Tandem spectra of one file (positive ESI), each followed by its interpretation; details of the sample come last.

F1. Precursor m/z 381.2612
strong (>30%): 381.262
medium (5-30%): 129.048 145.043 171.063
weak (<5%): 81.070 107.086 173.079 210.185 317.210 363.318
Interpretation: Fragments with one fitting formula: 107.086 C8H11+, 81.070 C6H9+. It comes off at 9.7 min.

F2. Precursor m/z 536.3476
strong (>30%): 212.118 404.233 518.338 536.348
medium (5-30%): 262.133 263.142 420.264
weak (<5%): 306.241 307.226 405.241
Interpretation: Unassigned. It comes off at 9.8 min.

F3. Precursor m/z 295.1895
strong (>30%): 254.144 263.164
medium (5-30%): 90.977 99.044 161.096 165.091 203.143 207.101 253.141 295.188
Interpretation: Fragments with one fitting formula: 99.044 C5H7O2+. It comes off at 9.8 min.

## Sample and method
Source given for the study: environmental samples
MS platform: Q Exactive
Extract: PPL solid phase extraction
Material: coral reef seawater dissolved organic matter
Setting: coral reef
Project: Coral Reef DOM - HRAMP
